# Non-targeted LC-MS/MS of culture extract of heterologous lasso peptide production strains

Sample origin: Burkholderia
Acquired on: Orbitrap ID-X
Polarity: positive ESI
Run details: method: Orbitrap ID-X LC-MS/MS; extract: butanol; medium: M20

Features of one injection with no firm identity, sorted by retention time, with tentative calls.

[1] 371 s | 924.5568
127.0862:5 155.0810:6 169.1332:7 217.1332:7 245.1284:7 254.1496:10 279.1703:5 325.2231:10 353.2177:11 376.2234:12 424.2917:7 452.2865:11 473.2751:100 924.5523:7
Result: Ion formula probably C47H74N9O10+. (p = 0.65).
Fragment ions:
  m/z 924.5523 C47H74N9O10+ (precursor)
  m/z 279.1703 C15H23N2O3+
  m/z 254.1496 C12H20N3O3+
  m/z 245.1284 C14H17N2O2+
  m/z 217.1332 C13H17N2O+
  m/z 169.1332 C9H17N2O+
  m/z 155.0810 C7H11N2O2+
  m/z 127.0862 C6H11N2O+

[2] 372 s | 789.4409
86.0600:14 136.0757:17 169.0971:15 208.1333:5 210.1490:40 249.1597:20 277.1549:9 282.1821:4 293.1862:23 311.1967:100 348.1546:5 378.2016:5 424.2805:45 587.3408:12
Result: Low-mass fragments fit 169.0971 C8H13N2O2+, 136.0757 C8H10NO+, 86.0600 C4H8NO+. Possible markers: 136.0757 (tyrosine immonium).

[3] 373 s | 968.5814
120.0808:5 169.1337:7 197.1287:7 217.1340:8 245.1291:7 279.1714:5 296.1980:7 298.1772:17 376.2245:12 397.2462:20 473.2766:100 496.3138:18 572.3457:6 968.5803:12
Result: Tentatively CC(C)CC(NC(=O)C(Cc1ccccc1)NC(=O)C1CCCN1C(=O)C1CCCN1C(=O)C(NC(=O)C(NC(=O)C(NC(=O)C1CCCN1C(=O)C(N)C(C)O)C(C)C)C(C)C)C(C)C)C(=O)O or a related isomer (C49H77N9O11, [M+H]+). (p = 0.51).
Structure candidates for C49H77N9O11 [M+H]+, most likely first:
  CC(C)CC(NC(=O)C(Cc1ccccc1)NC(=O)C1CCCN1C(=O)C1CCCN1C(=O)C(NC(=O)C(NC(=O)C(NC(=O)C1CCCN1C(=O)C(N)C(C)O)C(C)C)C(C)C)C(C)C)C(=O)O (0.29)
  not listed (0.71)
Fragment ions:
  m/z 968.5803 C49H78N9O11+ (precursor)
  m/z 296.1980 C15H26N3O3+
  m/z 279.1714 C15H23N2O3+
  m/z 245.1291 C14H17N2O2+
  m/z 217.1340 C13H17N2O+
  m/z 197.1287 C10H17N2O2+
  m/z 169.1337 C9H17N2O+
  m/z 120.0808 C8H10N+

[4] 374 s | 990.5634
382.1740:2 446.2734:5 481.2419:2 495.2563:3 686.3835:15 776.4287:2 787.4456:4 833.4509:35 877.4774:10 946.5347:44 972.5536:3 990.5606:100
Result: Tentatively CC(C)CC(NC(=O)C(Cc1ccccc1)NC(=O)C1CCCN1C(=O)C1CCCN1C(=O)C(NC(=O)C(NC(=O)C(NC(=O)C1CCCN1C(=O)C(N)C(C)O)C(C)C)C(C)C)C(C)C)C(=O)O or a related isomer (C49H77N9O11, [M+Na]+). (p = 0.52).
Structure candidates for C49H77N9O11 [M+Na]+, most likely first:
  CC(C)CC(NC(=O)C(Cc1ccccc1)NC(=O)C1CCCN1C(=O)C1CCCN1C(=O)C(NC(=O)C(NC(=O)C(NC(=O)C1CCCN1C(=O)C(N)C(C)O)C(C)C)C(C)C)C(C)C)C(=O)O (0.19)
  not listed (0.81)
Fragment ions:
  m/z 990.5606 C49H77N9NaO11+ (precursor)
  m/z 972.5536 C49H75N9NaO10+
  m/z 946.5347 C47H73N9NaO10+
  m/z 877.4774 C43H66N8NaO10+
  m/z 833.4509 C41H62N8NaO9+

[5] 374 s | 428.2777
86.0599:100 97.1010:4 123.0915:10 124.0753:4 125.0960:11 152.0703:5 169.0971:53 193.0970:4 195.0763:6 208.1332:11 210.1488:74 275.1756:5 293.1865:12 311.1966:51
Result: Low-mass fragments fit 123.0915 C7H11N2+, 86.0599 C4H8NO+.

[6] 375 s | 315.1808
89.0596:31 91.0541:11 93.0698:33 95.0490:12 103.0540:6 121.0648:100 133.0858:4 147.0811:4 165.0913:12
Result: Likely 2-[2-[2-[2-(2-phenoxyethoxy)ethoxy]ethoxy]ethoxy]ethanol, OCCOCCOCCOCCOCCOc1ccccc1 (C16H26O6, [M+H]+). (p = 0.71).
Structure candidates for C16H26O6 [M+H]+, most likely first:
  2-[2-[2-[2-(2-phenoxyethoxy)ethoxy]ethoxy]ethoxy]ethanol, OCCOCCOCCOCCOCCOc1ccccc1 (0.71)
  not listed (0.29)
Fragment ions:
  m/z 165.0913 C10H13O2+ (*CCOCCOc1ccccc1)
  m/z 147.0811 C10H11O+
  m/z 133.0858 C6H13O3+ (*CCOCCOCCO)
  m/z 121.0648 C8H9O+ (*CCOc1ccccc1)
  m/z 103.0540 C8H7+
  m/z 95.0490 C6H7O+ (*Oc1ccccc1)
  m/z 93.0698 C7H9+
  m/z 91.0541 C7H7+
  m/z 89.0596 C4H9O2+ (*CCOCCO)

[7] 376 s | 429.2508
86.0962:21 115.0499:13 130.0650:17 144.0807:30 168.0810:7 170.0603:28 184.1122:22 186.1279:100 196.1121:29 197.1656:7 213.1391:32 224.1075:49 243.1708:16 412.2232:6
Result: Ion formula probably C23H33N4O4+. (p = 0.70).
Fragment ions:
  m/z 412.2232 C23H30N3O4+
  m/z 243.1708 C12H23N2O3+
  m/z 224.1075 C15H14NO+
  m/z 213.1391 C14H17N2+
  m/z 197.1656 C11H21N2O+
  m/z 196.1121 C14H14N+
  m/z 186.1279 C13H16N+
  m/z 184.1122 C13H14N+
  m/z 170.0603 C11H8NO+
  m/z 168.0810 C12H10N+
  m/z 144.0807 C10H10N+
  m/z 130.0650 C9H8N+
  m/z 115.0499 C4H7N2O2+
  m/z 86.0962 C5H12N+

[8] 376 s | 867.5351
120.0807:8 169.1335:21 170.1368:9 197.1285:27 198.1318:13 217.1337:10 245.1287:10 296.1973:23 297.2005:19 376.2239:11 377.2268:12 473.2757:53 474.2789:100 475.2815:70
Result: Ion C45H71N8O9+, likely [M+H]+ of C45H70N8O9; structure open. (p = 0.76).
Fragment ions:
  m/z 296.1973 C15H26N3O3+
  m/z 245.1287 C14H17N2O2+
  m/z 217.1337 C13H17N2O+
  m/z 197.1285 C10H17N2O2+
  m/z 169.1335 C9H17N2O+
  m/z 120.0807 C8H10N+

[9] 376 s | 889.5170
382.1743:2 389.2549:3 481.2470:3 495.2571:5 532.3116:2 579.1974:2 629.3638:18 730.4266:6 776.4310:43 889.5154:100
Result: Ion C45H70N8NaO9+, likely [M+Na]+ of C45H70N8O9; structure open. Another ion of the same compound would help confirm this. (p = 0.75)

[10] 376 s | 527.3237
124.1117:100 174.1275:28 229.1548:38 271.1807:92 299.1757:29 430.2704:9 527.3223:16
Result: Ion formula probably C29H43N4O5+. (p = 0.68).
Fragment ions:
  m/z 527.3223 C29H43N4O5+ (precursor)
  m/z 430.2704 C24H36N3O4+
  m/z 299.1757 C18H23N2O2+
  m/z 271.1807 C17H23N2O+
  m/z 229.1548 C11H21N2O3+
  m/z 174.1275 C12H16N+
  m/z 124.1117 C8H14N+

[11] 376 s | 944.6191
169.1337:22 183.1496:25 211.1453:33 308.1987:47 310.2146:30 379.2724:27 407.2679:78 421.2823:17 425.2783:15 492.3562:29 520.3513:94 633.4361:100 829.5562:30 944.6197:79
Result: Low-mass fragments fit 169.1337 C9H17N2O+.

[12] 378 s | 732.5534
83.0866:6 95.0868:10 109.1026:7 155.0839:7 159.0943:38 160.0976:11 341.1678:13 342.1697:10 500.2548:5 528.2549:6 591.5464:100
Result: Tentatively the lipid PA 37:2 (C40H75O8P, [M+NH4]+). (p = 0.70).
Fragment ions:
  m/z 591.5464 C35H76O4P+
  m/z 155.0839 C5H16O3P+

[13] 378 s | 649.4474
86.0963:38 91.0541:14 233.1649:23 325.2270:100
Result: Possibly a dimer of the ion at 325.2270. Low-mass fragments fit 91.0541 C7H7+, 86.0963 C5H12N+. Possible markers: 86.0963 (leucine or isoleucine immonium).

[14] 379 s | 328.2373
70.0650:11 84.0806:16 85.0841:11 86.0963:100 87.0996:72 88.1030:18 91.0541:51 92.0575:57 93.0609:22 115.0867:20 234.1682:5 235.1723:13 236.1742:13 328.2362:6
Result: Low-mass fragments fit 115.0867 C5H11N2O+, 91.0541 C7H7+, 86.0963 C5H12N+, 84.0806 C5H10N+, 70.0650 C4H8N+. Possible markers: 91.0541 (benzyl or tropylium), 86.0963 (leucine or isoleucine immonium), 84.0806 (lysine or pipecolate immonium).

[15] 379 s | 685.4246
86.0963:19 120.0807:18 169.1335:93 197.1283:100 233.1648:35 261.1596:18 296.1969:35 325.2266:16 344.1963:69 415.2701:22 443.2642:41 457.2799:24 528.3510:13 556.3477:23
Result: Low-mass fragments fit 120.0807 C8H10N+, 86.0963 C5H12N+. Possible markers: 120.0807 (phenylalanine immonium), 86.0963 (leucine or isoleucine immonium).

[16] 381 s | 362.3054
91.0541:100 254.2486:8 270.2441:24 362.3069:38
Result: [M]+ of C23H40NO2; probably C[N+](C)(CCCCCCCCCCCCCC(=O)O)Cc1ccccc1 or a near isomer. (p = 0.80).
Structure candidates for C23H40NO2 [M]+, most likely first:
  C[N+](C)(CCCCCCCCCCCCCC(=O)O)Cc1ccccc1 (0.80)
  not listed (0.20)
Fragment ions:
  m/z 362.3069 C23H40NO2+ (precursor)
  m/z 270.2441 C16H32NO2+
  m/z 254.2486 C16H32NO+
  m/z 91.0541 C7H7+

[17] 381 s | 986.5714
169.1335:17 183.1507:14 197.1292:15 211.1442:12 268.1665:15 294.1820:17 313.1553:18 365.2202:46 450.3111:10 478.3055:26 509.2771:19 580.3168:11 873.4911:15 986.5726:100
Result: Low-mass fragments fit 169.1335 C9H17N2O+.

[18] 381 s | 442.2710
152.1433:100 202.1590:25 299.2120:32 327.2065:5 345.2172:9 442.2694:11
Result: Ion C25H36N3O4+, likely [M+H]+ of C25H35N3O4; structure open. (p = 0.82).
Fragment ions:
  m/z 442.2694 C25H36N3O4+ (precursor)
  m/z 345.2172 C20H29N2O3+
  m/z 327.2065 C20H27N2O2+
  m/z 299.2120 C19H27N2O+
  m/z 202.1590 C14H20N+
  m/z 152.1433 C10H18N+

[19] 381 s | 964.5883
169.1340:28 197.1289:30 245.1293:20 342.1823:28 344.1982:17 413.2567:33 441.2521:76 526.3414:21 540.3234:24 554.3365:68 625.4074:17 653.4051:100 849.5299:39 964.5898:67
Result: Low-mass fragments fit 169.1340 C9H17N2O+.

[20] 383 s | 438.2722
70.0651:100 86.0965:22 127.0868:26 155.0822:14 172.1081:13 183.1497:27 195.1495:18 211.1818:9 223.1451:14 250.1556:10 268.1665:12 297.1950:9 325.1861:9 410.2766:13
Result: Ion formula probably C21H36N5O5+. (p = 0.50).
Fragment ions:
  m/z 410.2766 C20H36N5O4+
  m/z 325.1861 C15H25N4O4+
  m/z 297.1950 C19H25N2O+
  m/z 268.1665 C13H22N3O3+
  m/z 250.1556 C13H20N3O2+
  m/z 223.1451 C12H19N2O2+
  m/z 195.1495 C11H19N2O+
  m/z 183.1497 C10H19N2O+
  m/z 172.1081 C7H14N3O2+
  m/z 155.0822 C7H11N2O2+
  m/z 127.0868 C6H11N2O+
  m/z 86.0965 C5H12N+
  m/z 70.0651 C4H8N+

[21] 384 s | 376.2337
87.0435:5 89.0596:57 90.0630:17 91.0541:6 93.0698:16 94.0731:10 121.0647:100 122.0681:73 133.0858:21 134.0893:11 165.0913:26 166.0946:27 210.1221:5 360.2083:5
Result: [M+NH4]+ of C18H30O7; best candidate, uncertain: OCCOCCOCCOCCOCCOCCOc1ccccc1. (p = 0.50).
Structure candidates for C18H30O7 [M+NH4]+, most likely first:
  OCCOCCOCCOCCOCCOCCOc1ccccc1 (0.50)
  not listed (0.50)
Fragment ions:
  m/z 165.0913 C10H13O2+
  m/z 133.0858 C6H13O3+
  m/z 121.0647 C8H9O+
  m/z 93.0698 C7H9+
  m/z 91.0541 C7H7+
  m/z 89.0596 C4H9O2+
  m/z 87.0435 C4H7O2+

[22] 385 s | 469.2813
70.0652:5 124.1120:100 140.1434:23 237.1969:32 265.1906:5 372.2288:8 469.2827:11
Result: Low-mass fragments fit 140.1434 C9H18N+, 124.1120 C8H14N+, 70.0652 C4H8N+. Ranked ion formulas (unconfirmed): C26H37N4O4+, score 0.11.

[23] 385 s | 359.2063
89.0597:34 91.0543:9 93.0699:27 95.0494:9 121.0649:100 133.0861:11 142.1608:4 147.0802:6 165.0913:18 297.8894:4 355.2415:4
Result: [M+H]+ of C18H30O7; best candidate, uncertain: OCCOCCOCCOCCOCCOCCOc1ccccc1. (p = 0.68).
Structure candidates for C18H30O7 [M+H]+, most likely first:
  OCCOCCOCCOCCOCCOCCOc1ccccc1 (0.68)
  not listed (0.32)
Fragment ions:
  m/z 165.0913 C10H13O2+
  m/z 147.0802 C10H11O+
  m/z 133.0861 C6H13O3+
  m/z 121.0649 C8H9O+
  m/z 95.0494 C6H7O+
  m/z 93.0699 C7H9+
  m/z 91.0543 C7H7+
  m/z 89.0597 C4H9O2+

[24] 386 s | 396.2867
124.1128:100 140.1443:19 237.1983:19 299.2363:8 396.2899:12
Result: Ion C21H38N3O4+, likely [M+H]+ of C21H37N3O4; structure open. (p = 0.73).
Fragment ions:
  m/z 396.2899 C21H38N3O4+ (precursor)
  m/z 140.1443 C9H18N+
  m/z 124.1128 C8H14N+

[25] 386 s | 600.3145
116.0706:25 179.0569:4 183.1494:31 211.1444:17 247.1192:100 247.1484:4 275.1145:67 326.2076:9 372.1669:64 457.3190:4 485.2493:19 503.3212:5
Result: Ion formula probably C29H42N7O7+. (p = 0.62).
Fragment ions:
  m/z 485.2493 C24H33N6O5+
  m/z 457.3190 C26H41N4O3+
  m/z 372.1669 C18H22N5O4+
  m/z 275.1145 C13H15N4O3+
  m/z 247.1484 C19H19+
  m/z 247.1192 C12H15N4O2+
  m/z 211.1444 C11H19N2O2+
  m/z 183.1494 C10H19N2O+
  m/z 179.0569 C7H7N4O2+
  m/z 116.0706 C5H10NO2+

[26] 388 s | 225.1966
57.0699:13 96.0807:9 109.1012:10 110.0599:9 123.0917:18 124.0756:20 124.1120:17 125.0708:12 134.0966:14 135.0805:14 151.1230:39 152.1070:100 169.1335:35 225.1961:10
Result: Ion C13H25N2O+, likely [M+H]+ of C13H24N2O; structure open. (p = 0.85).
Fragment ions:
  m/z 225.1961 C13H25N2O+ (precursor)
  m/z 169.1335 C9H17N2O+
  m/z 152.1070 C9H14NO+
  m/z 151.1230 C9H15N2+
  m/z 125.0708 C6H9N2O+
  m/z 124.1120 C8H14N+
  m/z 124.0756 C7H10NO+
  m/z 123.0917 C7H11N2+
  m/z 110.0599 C6H8NO+
  m/z 109.1012 C8H13+
  m/z 96.0807 C6H10N+
  m/z 57.0699 C4H9+

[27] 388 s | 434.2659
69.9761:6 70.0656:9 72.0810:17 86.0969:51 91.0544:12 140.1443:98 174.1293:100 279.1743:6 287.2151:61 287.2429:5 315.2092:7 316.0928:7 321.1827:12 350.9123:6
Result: Low-mass fragments fit 91.0544 C7H7+, 86.0969 C5H12N+, 72.0810 C4H10N+, 70.0656 C4H8N+. Possible markers: 86.0969 (leucine or isoleucine immonium).

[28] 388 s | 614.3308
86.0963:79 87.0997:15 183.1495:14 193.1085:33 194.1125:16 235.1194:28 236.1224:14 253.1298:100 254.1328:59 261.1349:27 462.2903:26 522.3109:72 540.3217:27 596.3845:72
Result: Low-mass fragments fit 86.0963 C5H12N+. Possible markers: 86.0963 (leucine or isoleucine immonium).

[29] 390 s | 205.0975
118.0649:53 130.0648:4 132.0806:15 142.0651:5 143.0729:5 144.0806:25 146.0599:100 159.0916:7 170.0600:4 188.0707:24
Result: Ion C11H13N2O2+, likely [M+H]+ of C11H12N2O2; structure open. Class: Indoles and derivatives. (p = 0.98).
Structure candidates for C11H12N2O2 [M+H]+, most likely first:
  Tryptophan, NC(Cc1c[nH]c2ccccc12)C(=O)O (0.30)
  not listed (0.70)
Fragment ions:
  m/z 188.0707 C11H10NO2+
  m/z 170.0600 C11H8NO+
  m/z 159.0916 C10H11N2+
  m/z 146.0599 C9H8NO+
  m/z 144.0806 C10H10N+
  m/z 142.0651 C10H8N+
  m/z 132.0806 C9H10N+
  m/z 130.0648 C9H8N+
  m/z 118.0649 C8H8N+
